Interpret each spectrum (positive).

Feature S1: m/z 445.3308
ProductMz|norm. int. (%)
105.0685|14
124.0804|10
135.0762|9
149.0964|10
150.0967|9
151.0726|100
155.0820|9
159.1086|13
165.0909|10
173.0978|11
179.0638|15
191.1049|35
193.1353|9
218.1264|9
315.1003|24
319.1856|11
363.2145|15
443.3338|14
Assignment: Best ion formula, uncertain: C28H45O4+. RT 7.5 min.
Peak assignments: 319.1856 C19H27O4+ (C9H18 lost) | 191.1049 C12H15O2+ | 151.0726 C9H11O2+ | 105.0685 C8H9+

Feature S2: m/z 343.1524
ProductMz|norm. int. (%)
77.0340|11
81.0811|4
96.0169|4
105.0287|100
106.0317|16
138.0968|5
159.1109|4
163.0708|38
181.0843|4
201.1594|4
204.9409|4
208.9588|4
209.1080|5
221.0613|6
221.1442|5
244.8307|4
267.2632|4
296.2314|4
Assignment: Ion formula C20H23O5+; adduct and structure open. Much of the strong signal is not assigned to this ion. RT 7.5 min.

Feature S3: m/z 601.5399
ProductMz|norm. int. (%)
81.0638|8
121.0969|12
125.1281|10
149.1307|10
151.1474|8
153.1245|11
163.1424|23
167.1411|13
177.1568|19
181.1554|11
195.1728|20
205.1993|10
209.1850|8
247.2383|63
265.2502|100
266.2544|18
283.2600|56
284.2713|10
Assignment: Best ion formula, uncertain: C36H73O6+. RT 7.5 min.
Peak assignments: 283.2600 C18H35O2+ | 265.2502 C18H33O+ | 247.2383 C18H31+ | 195.1728 C13H23O+ | 167.1411 C11H19O+ | 151.1474 C11H19+ | 149.1307 C11H17+

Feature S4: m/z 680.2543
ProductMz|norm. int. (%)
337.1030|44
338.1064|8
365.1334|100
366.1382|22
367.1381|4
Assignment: Formula candidates: C32H42NO15+ (score 0.27, explains 100%). RT 7.9 min.

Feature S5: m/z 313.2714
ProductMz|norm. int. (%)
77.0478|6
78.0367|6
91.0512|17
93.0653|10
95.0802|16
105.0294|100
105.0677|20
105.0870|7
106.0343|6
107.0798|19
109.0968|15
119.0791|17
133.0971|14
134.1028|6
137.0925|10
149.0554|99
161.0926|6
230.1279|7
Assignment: Best ion formula, uncertain: C19H37O3+. A better scan would help confirm this. Much of the strong signal is not assigned to this ion. RT 8.0 min.

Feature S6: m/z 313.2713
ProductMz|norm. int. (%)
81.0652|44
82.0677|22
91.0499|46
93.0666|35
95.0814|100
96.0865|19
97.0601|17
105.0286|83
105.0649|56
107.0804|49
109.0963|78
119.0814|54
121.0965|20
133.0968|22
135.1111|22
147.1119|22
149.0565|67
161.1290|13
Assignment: Best ion formula, uncertain: C19H37O3+. A better scan would help confirm this. Much of the strong signal is not assigned to this ion. RT 8.0 min.

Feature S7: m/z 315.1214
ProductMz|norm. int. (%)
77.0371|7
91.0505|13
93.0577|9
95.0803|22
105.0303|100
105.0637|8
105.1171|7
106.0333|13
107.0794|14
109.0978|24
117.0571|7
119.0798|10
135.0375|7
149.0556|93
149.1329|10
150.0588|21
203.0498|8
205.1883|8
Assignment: Ion formula C18H19O5+; adduct and structure open. Much of the strong signal is not assigned to this ion. RT 8.1 min.

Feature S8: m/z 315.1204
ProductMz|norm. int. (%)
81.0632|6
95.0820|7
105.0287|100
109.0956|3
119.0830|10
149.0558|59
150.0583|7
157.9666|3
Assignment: Best ion formula, uncertain: C18H19O5+. A better scan would help confirm this. Much of the strong signal is not assigned to this ion. RT 8.2 min.

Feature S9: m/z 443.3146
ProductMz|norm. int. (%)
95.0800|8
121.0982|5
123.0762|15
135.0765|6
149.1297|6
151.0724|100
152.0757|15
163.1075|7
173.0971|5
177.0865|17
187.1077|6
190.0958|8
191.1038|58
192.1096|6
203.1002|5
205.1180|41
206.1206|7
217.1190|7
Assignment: Best ion formula, uncertain: C28H43O4+. A better scan would help confirm this. Much of the strong signal is not assigned to this ion. RT 8.2 min.

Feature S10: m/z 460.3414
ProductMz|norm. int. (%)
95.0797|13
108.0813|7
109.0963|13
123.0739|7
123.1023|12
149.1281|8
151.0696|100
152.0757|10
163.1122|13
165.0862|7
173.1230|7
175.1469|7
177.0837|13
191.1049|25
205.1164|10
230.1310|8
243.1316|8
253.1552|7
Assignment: Ion formula C28H46NO4+; adduct and structure open. A better scan would help confirm this. Much of the strong signal is not assigned to this ion. RT 8.2 min.

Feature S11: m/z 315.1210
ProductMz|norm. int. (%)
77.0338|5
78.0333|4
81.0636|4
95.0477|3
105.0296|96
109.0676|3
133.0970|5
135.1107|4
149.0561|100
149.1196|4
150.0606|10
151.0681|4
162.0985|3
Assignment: Ion formula C18H19O5+; adduct and structure open. A better scan would help confirm this. Much of the strong signal is not assigned to this ion. RT 8.2 min.

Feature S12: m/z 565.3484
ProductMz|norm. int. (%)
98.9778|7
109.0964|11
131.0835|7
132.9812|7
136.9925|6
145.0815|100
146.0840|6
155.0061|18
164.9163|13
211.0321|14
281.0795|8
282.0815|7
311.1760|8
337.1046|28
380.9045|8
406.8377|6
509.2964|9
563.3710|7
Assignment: Ion formula C28H54O9P+; adduct and structure open. Much of the strong signal is not assigned to this ion. RT 8.2 min.

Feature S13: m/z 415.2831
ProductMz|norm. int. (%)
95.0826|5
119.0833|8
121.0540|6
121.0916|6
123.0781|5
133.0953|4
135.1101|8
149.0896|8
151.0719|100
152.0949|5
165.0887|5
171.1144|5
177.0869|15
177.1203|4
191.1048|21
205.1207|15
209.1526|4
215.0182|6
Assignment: Best ion formula, uncertain: C26H39O4+. A better scan would help confirm this. Much of the strong signal is not assigned to this ion. RT 8.3 min.

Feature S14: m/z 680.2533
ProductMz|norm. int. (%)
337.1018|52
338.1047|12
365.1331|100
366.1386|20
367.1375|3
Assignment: Formula candidates: C32H42NO15+ (score 0.32, explains 100%). RT 8.4 min.

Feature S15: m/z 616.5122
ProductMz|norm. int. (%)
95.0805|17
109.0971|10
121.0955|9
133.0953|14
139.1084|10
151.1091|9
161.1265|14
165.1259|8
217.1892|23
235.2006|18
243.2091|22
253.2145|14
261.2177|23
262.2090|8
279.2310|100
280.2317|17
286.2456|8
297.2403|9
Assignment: Best ion formula, uncertain: C35H70NO7+. A better scan would help confirm this. RT 8.5 min.

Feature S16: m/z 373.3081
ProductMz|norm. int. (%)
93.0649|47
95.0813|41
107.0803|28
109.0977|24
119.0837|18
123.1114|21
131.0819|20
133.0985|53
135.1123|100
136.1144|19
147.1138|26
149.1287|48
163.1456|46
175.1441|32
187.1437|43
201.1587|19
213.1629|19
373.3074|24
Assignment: Best ion formula, uncertain: C25H41O2+. A better scan would help confirm this. Much of the strong signal is not assigned to this ion. RT 8.5 min.

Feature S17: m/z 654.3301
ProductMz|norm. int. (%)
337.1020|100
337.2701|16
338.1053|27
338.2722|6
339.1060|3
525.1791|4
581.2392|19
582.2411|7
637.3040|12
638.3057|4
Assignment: Best ion formula, uncertain: C33H54NO8P2+. RT 8.6 min.

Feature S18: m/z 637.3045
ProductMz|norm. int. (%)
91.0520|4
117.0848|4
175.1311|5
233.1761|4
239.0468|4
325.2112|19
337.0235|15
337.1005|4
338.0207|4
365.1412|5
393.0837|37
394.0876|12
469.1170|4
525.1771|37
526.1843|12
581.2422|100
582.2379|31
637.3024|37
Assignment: Best ion formula, uncertain: C33H51O8P2+. RT 8.6 min.

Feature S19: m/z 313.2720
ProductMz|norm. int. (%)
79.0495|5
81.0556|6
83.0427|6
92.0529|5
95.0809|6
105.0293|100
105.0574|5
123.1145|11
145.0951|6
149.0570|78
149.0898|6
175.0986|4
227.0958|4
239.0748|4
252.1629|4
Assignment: No annotation. RT 8.7 min.

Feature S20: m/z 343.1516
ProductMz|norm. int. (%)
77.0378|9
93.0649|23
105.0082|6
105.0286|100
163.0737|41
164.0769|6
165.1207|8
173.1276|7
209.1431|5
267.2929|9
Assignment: [M+H]+ of C20H22O5; best candidate, uncertain: Di(propylene glycol) dibenzoate, CC(COCC(C)OC(=O)c1ccccc1)OC(=O)c1ccccc1. Much of the strong signal is not assigned to this ion. RT 8.8 min.

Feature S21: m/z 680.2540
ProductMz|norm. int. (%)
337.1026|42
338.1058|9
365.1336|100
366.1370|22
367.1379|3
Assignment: Formula candidates: C32H42NO15+ (score 0.31, explains 100%). RT 9.0 min.

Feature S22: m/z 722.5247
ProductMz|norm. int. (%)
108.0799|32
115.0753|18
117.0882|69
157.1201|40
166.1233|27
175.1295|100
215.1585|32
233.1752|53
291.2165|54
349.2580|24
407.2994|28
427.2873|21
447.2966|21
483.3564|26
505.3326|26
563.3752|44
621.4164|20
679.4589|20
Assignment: Low-mass fragments fit 108.0799 C7H10N+. RT 9.6 min.

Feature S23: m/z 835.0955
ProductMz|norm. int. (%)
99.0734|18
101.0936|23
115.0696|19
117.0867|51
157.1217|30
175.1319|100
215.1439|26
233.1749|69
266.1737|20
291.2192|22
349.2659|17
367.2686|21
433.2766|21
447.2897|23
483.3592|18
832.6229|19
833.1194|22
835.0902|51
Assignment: Low-mass fragments fit 157.1217 C9H17O2+. RT 9.8 min.

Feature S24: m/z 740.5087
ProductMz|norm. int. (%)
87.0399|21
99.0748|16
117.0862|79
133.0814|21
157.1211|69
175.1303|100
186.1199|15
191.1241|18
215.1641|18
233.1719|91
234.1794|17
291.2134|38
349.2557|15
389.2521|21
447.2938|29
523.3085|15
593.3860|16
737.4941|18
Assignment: Best ion formula, uncertain: C44H70NO8+. RT 10.0 min.
Peak assignments: 593.3860 C33H55NO8+• | 523.3085 C28H45NO8+• | 447.2938 C26H41NO5+• | 389.2521 C23H35NO4+• | 349.2557 C18H37O6+ | 291.2134 C15H31O5+ | 233.1719 C12H25O4+ | 215.1641 C15H21N+• | 175.1303 C9H19O3+ | 157.1211 C9H17O2+

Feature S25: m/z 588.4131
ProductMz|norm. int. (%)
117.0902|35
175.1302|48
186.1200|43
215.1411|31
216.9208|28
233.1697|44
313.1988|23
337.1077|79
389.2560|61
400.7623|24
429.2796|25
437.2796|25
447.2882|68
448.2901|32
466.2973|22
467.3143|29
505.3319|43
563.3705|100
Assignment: Low-mass fragments fit 117.0902 C6H13O2+. RT 10.3 min.

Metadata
Organism or sample type: Mus musculus
MS platform: maXis
Preparation in this study: Feces extracted overnight in 70:30 methanol-water, homogenized; C18 HPLC or UPLC with water-acetonitrile 0.1% formic acid gradient; Bruker maXis qTOF, positive-ion data-dependent MS/MS.
Strain: C57BL/6NHsd
Material: feces
Data set: Letrozole Treated Mice Fecal Metabolome
